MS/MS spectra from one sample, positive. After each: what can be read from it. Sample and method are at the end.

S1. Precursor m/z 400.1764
ms2 = [(84.0452, 0.244, "C4H6NO+"), (86.0974, 0.273, "C5H12N+"), (101.0608, 0.243, "C5H9O2+"), (115.0759, 0.328, "C6H11O2+"), (117.0554, 0.266, "C5H9O3+"), (121.0652, 0.255, "C8H9O+"), (124.0398, 0.278, "C6H6NO2+"), (135.0807, 0.271, "C9H11O+"), (157.1017, 0.252, "C12H13+"), (185.1328, 0.319, "C14H17+"), (187.1123, 0.267, "C13H15O+"), (211.1123, 0.655, "C15H15O+"), (213.1277, 0.933, "C15H17O+"), (225.1279, 0.395, "C16H17O+"), (227.1075, 0.252, "C15H15O2+"), (239.1073, 0.363, "C16H15O2+"), (241.1225, 1.000, "C16H17O2+"), (242.1261, 0.237), (251.1069, 0.281, "C17H15O2+"), (253.1223, 0.601, "C17H17O2+"), (255.1032, 0.238, "C16H15O3+"), (281.1172, 0.564, "C18H17O3+"), (334.1437, 0.311, "C21H20NO3+ loss of CH6O3"), (336.1596, 0.778, "C21H22NO3+ loss of CH2O2 + H2O"), (352.1541, 0.456, "C21H22NO4+ loss of CH4O2"), (353.1583, 0.288), (354.1707, 0.505, "C21H24NO4+ loss of CH2O2"), (381.0602, 0.272)]
-> Likely formula C22H25NO6 ([M+H]+, ion C22H26NO6+). Confidence 0.74. Eluted at 406 s.

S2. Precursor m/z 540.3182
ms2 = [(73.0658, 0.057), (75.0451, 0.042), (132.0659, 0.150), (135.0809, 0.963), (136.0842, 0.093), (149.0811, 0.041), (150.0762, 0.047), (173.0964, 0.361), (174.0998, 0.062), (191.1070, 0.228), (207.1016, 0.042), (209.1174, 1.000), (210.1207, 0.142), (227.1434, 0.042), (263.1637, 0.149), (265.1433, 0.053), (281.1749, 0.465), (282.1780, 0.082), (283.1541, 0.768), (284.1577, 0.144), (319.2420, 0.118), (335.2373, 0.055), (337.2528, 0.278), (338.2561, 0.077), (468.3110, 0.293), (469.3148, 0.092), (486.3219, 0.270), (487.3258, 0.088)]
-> By mass alone: 135.0809 C9H11O+, 132.0659 C5H10NO3+, 73.0658 C4H9O+. Eluted at 412 s.

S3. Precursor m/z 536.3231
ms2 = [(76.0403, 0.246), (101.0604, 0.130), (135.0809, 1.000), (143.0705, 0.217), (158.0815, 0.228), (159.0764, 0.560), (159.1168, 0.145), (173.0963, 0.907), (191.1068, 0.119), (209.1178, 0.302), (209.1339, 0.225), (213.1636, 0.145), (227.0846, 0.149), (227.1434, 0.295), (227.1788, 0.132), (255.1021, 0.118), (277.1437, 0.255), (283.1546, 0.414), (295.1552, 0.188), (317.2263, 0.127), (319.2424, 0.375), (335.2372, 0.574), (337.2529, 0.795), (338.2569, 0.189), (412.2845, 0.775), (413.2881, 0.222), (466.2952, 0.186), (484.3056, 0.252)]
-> By mass alone: 159.1168 C12H15+, 159.0764 C6H11N2O3+, 158.0815 C7H12NO3+, 143.0705 C7H11O3+, 135.0809 C9H11O+, 101.0604 C5H9O2+, 76.0403 C2H6NO2+. Ranked ion formulas (unconfirmed): C30H42N5O4+, score 0.11. Eluted at 411 s.

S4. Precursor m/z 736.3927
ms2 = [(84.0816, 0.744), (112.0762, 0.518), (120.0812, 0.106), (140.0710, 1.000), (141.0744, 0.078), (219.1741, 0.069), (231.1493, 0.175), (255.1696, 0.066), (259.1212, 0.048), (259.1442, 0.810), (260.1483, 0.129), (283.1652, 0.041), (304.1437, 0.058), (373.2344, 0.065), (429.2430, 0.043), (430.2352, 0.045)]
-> By mass alone: 140.0710 C7H10NO2+, 120.0812 C8H10N+, 112.0762 C6H10NO+, 84.0816 C5H10N+. Possible markers: 84.0816 (lysine or pipecolate immonium). Eluted at 401 s.

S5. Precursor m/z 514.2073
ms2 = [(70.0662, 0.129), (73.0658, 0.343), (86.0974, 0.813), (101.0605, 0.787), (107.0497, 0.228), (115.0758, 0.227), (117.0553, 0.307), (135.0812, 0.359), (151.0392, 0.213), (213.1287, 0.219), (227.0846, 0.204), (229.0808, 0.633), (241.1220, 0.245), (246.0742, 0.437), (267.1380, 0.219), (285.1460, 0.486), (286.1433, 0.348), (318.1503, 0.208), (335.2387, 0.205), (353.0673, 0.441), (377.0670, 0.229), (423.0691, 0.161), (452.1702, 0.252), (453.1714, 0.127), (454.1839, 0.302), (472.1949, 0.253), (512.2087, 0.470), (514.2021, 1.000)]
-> By mass alone: 135.0812 C9H11O+, 117.0553 C5H9O3+, 115.0758 C6H11O2+, 107.0497 C7H7O+, 101.0605 C5H9O2+, 86.0974 C5H12N+, 73.0658 C4H9O+. Possible markers: 86.0974 (leucine or isoleucine immonium). Eluted at 406 s.

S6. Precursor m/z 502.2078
ms2 = [(73.0659, 0.232, "C4H9O+"), (101.0606, 0.311, "C5H9O2+"), (115.0759, 0.313, "C6H11O2+"), (132.0660, 0.235, "C5H10NO3+"), (135.0808, 0.233, "C9H11O+"), (136.0375, 0.278), (151.0392, 0.283, "C8H7O3+"), (159.1171, 0.213, "C12H15+"), (170.0450, 0.313, "C7H8NO4+"), (185.1331, 0.736, "C14H17+"), (195.0504, 0.358, "C6H11O7+"), (211.1121, 0.554, "C15H15O+"), (213.1275, 0.351, "C15H17O+"), (239.1071, 0.460, "C16H15O2+"), (241.1226, 0.219, "C16H17O2+"), (255.1017, 0.341, "C16H15O3+"), (276.0842, 1.000, "C11H16O8+•"), (281.1187, 0.222, "C18H17O3+"), (306.1501, 0.238, "C20H20NO2+"), (318.1504, 0.306, "C21H20NO2+"), (334.1458, 0.314, "C21H20NO3+"), (336.1598, 0.646, "C21H22NO3+"), (337.2532, 0.294), (354.1733, 0.233), (364.1544, 0.404, "C22H22NO4+"), (382.1646, 0.258, "C19H26O8+•"), (468.3109, 0.251), (500.2262, 0.584)]
-> Likely formula C26H31NO9 ([M+H]+, ion C26H32NO9+). Confidence 0.77. Eluted at 409 s.

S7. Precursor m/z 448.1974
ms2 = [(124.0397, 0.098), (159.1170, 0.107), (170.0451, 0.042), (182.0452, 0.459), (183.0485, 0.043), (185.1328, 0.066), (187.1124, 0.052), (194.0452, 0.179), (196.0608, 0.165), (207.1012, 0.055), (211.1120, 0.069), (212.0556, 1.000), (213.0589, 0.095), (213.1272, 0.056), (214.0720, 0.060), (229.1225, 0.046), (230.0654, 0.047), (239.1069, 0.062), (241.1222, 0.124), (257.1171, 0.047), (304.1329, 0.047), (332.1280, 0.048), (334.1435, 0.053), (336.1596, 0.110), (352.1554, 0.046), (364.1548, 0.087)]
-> By mass alone: 159.1170 C12H15+, 124.0397 C6H6NO2+. Ranked ion formulas (unconfirmed): C23H30NO8+, score 0.30. Eluted at 409 s.

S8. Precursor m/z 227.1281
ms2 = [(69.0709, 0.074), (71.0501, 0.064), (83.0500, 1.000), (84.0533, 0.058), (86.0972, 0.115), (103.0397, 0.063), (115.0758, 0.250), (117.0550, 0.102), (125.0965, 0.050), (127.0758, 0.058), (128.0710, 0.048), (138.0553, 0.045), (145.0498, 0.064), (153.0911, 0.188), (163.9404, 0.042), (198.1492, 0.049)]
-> By mass alone: 127.0758 C7H11O2+, 117.0550 C5H9O3+, 115.0758 C6H11O2+, 103.0397 C4H7O3+, 86.0972 C5H12N+, 83.0500 C5H7O+. Eluted at 410 s.

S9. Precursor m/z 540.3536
ms2 = [(73.0658, 0.066, "C4H9O+"), (75.0451, 0.055, "C3H7O2+"), (132.0661, 0.214, "C5H10NO3+"), (135.0809, 0.970, "C9H11O+"), (136.0840, 0.089), (150.0763, 0.062, "C5H12NO4+"), (161.0964, 0.053, "C11H13O+"), (173.0964, 0.376, "C12H13O+"), (174.0999, 0.056), (191.1071, 0.264, "C12H15O2+"), (209.1175, 1.000, "C12H17O3+"), (210.1207, 0.145), (227.1432, 0.048, "C16H19O+"), (232.1180, 0.051, "C10H18NO5+"), (263.1639, 0.139), (265.1450, 0.049, "C15H21O4+"), (281.1749, 0.506, "C16H25O4+"), (282.1776, 0.094), (283.1543, 0.780, "C15H23O5+"), (284.1573, 0.141), (319.2423, 0.136), (335.2369, 0.075), (337.2527, 0.345), (338.2560, 0.093), (468.3110, 0.393, "C29H42NO4+ loss of H8O4"), (469.3143, 0.122), (486.3217, 0.325, "C29H44NO5+ loss of 3 H2O"), (487.3244, 0.135)]
-> Likely formula C29H49NO8 ([M+H]+, ion C29H50NO8+). This scan alone may not settle the call. Confidence 0.83. Eluted at 411 s.
Candidates for C29H49NO8 [M+H]+, with the chance of each: CC(CCC(=O)NCC(=O)OCC(O)CO)C1CCC2C3C(O)CC4CC(O)CCC4(C)C3CC(O)C12C (in silico) (0.17); something else (0.83)

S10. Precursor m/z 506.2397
ms2 = [(73.0657, 0.119, "C4H9O+"), (101.0606, 0.158, "C5H9O2+"), (115.0758, 0.120, "C6H11O2+"), (117.0549, 0.150, "C5H9O3+"), (129.9963, 1.000), (135.0810, 0.747, "C9H11O+"), (159.1175, 0.127, "C12H15+"), (170.0448, 0.139, "C7H8NO4+"), (173.0966, 0.243, "C12H13O+"), (185.1330, 0.294, "C14H17+"), (191.1072, 0.179, "C12H15O2+"), (196.0610, 0.191, "C9H10NO4+"), (209.1176, 0.259, "C12H17O3+"), (211.1125, 0.200, "C15H15O+"), (213.1284, 0.148, "C15H17O+"), (227.0838, 0.714), (227.1425, 0.132), (229.0809, 0.205), (239.1068, 0.193, "C16H15O2+"), (255.1020, 0.156, "C16H15O3+"), (281.1199, 0.131), (287.1280, 0.137, "C17H19O4+"), (318.1502, 0.134), (335.2372, 0.327, "C24H31O+"), (336.1595, 0.230, "C18H24O6+•"), (337.1402, 0.141), (337.2523, 0.151, "C24H33O+"), (364.1533, 0.163, "C19H24O7+•")]
-> Tentative composition C26H36NO9+. This scan alone may not settle the call. Confidence 0.72. Eluted at 412 s.

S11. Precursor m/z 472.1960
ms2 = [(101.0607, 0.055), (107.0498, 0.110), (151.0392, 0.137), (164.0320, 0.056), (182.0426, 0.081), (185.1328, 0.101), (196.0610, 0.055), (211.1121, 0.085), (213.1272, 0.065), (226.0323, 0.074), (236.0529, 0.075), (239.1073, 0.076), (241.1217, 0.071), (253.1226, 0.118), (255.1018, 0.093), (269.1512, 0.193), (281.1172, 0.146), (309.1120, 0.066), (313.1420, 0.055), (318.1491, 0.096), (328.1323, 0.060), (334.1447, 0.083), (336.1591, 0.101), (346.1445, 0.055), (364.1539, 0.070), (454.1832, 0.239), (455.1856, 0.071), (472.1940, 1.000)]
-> By mass alone: 107.0498 C7H7O+, 101.0607 C5H9O2+. Eluted at 413 s.

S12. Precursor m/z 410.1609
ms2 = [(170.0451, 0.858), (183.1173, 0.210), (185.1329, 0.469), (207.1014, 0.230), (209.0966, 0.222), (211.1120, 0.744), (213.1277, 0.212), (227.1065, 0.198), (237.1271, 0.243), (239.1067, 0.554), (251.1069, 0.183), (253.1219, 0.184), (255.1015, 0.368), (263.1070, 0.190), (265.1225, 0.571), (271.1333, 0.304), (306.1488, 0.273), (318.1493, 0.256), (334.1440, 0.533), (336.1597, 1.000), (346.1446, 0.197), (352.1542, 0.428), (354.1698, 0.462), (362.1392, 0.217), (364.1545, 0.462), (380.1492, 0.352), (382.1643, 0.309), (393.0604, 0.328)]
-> Probably not a sample metabolite as such: calcium adduct ion, CaC17H28N3O6+. Confidence 0.60. Eluted at 407 s.

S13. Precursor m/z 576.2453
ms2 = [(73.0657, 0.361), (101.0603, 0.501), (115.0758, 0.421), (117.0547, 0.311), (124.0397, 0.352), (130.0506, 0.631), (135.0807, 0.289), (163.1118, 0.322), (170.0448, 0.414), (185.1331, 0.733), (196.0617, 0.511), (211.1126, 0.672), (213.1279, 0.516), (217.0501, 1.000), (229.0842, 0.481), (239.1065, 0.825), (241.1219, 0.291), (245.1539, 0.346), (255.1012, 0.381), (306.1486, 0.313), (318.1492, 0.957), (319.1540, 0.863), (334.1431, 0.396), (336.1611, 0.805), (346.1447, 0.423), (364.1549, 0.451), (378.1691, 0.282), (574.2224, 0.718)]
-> By mass alone: 135.0807 C9H11O+, 130.0506 C5H8NO3+, 124.0397 C6H6NO2+, 117.0547 C5H9O3+, 115.0758 C6H11O2+, 101.0603 C5H9O2+, 73.0657 C4H9O+. Eluted at 400 s.

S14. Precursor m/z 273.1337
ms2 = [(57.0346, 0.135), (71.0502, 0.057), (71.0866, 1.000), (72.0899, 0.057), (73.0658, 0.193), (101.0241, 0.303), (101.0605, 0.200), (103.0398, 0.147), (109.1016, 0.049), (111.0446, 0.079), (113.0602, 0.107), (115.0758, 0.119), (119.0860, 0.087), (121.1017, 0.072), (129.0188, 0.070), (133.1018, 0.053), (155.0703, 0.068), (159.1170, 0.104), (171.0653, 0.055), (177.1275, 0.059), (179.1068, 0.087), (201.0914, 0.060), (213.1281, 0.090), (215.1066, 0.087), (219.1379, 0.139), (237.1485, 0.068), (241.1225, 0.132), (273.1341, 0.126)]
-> By mass alone: 133.1018 C10H13+, 129.0188 C5H5O4+, 121.1017 C9H13+, 119.0860 C9H11+, 115.0758 C6H11O2+, 113.0602 C6H9O2+, 111.0446 C6H7O2+, 103.0398 C4H7O3+, 101.0605 C5H9O2+, 101.0241 C4H5O3+. Eluted at 400 s.

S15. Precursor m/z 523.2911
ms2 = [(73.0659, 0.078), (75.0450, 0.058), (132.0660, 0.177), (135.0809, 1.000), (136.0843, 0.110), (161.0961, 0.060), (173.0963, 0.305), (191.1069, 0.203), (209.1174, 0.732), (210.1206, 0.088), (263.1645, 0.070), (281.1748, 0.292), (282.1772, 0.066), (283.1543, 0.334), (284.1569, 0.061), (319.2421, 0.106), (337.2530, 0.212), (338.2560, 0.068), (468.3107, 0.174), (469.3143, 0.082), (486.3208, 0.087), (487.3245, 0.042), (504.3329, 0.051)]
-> By mass alone: 135.0809 C9H11O+, 132.0660 C5H10NO3+, 75.0450 C3H7O2+. Ranked ion formulas (unconfirmed): C29H39N4O5+, score 0.09. Eluted at 409 s.

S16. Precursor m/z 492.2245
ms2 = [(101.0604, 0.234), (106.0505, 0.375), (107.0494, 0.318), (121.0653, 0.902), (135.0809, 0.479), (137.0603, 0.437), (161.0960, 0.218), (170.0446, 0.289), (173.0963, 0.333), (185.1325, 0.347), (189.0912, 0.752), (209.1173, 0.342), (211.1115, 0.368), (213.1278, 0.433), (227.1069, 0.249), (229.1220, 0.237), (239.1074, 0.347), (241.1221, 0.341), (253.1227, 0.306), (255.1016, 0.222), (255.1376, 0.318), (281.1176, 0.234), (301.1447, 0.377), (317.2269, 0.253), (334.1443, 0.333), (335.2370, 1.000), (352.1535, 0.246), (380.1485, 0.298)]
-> By mass alone: 135.0809 C9H11O+, 121.0653 C8H9O+, 107.0494 C7H7O+, 106.0505 C3H8NO3+, 101.0604 C5H9O2+. Eluted at 401 s.

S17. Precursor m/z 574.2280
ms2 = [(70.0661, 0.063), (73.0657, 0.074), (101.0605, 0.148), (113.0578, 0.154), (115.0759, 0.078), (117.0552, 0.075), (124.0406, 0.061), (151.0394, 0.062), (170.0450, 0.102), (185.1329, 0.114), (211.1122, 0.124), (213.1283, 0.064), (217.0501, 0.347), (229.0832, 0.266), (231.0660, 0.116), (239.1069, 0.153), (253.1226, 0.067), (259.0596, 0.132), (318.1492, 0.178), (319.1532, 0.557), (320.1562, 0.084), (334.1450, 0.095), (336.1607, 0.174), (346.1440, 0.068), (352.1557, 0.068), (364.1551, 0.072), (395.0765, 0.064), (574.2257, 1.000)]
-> By mass alone: 117.0552 C5H9O3+, 115.0759 C6H11O2+, 101.0605 C5H9O2+, 73.0657 C4H9O+. Eluted at 400 s.

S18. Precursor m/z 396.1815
ms2 = [(101.0604, 0.233, "C5H9O2+"), (115.0758, 0.265, "C6H11O2+"), (124.0400, 0.314, "C6H6NO2+"), (170.0448, 0.234, "C7H8NO4+"), (183.1175, 0.293, "C14H15+"), (209.0966, 0.247, "C15H13O+"), (211.1122, 0.724, "C15H15O+"), (235.1126, 0.205, "C17H15O+"), (237.1260, 0.214), (239.1068, 0.478, "C16H15O2+"), (241.1231, 0.209, "C16H17O2+"), (251.1069, 0.252, "C17H15O2+"), (253.1226, 0.290, "C17H17O2+"), (263.1065, 0.350, "C18H15O2+"), (293.1533, 0.232), (303.1378, 0.197, "C21H19O2+ loss of C2H7NO3"), (306.1487, 0.203, "C20H20NO2+ loss of C3H6O3"), (308.1643, 0.395, "C20H22NO2+ loss of C3H4O3"), (316.1334, 0.218, "C21H18NO2+ loss of C2H8O3"), (318.1493, 0.778, "C21H20NO2+ loss of C2H6O3"), (319.1609, 0.255), (334.1442, 0.564, "C21H20NO3+ loss of C2H6O2"), (336.1595, 1.000, "C21H22NO3+ loss of C2H4O2"), (337.1672, 0.214, "C21H23NO3+•"), (346.1443, 0.289, "C22H20NO3+ loss of CH6O2"), (352.1546, 0.694, "C21H22NO4+ loss of C2H4O"), (362.1394, 0.271, "C22H20NO4+ loss of CH6O"), (364.1548, 0.381, "C22H22NO4+ loss of CH4O")]
-> Likely formula C23H25NO5 ([M+H]+, ion C23H26NO5+). Confidence 0.77. Eluted at 407 s.

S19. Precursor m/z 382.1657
ms2 = [(73.0658, 0.082, "C4H9O+"), (84.0817, 0.048, "C5H10N+"), (101.0605, 0.076, "C5H9O2+"), (105.0706, 0.049, "C8H9+"), (115.0758, 1.000, "C6H11O2+"), (116.0791, 0.041), (117.0553, 0.047, "C5H9O3+"), (121.0652, 0.057, "C8H9O+"), (141.0161, 0.074), (183.1168, 0.045, "C14H15+"), (185.1330, 0.052, "C14H17+"), (211.1121, 0.126, "C15H15O+"), (213.1273, 0.050, "C15H17O+"), (221.1294, 0.066), (239.1068, 0.099, "C16H15O2+"), (265.1230, 0.044, "C18H17O2+"), (322.1457, 0.045, "C20H20NO3+ loss of C2H4O2"), (334.1444, 0.071, "C21H20NO3+ loss of CH4O2"), (336.1591, 0.110), (382.1638, 0.061, "C22H24NO5+ (precursor)")]
-> Tentative composition C22H24NO5+. Possibly formed in the source. Confidence 0.68. Eluted at 407 s.

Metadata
Organism or sample type: Fusarium fujikuroi
Acquired on: Q Exactive
This injection: material: culture extract; medium: low-nitrogen ICI medium (6 mM NH4NO3); treatment: conditioned medium of R. solanacearum ΔrmyA mutant (no ralsolamycin)
Data set: Fusarium
Accession: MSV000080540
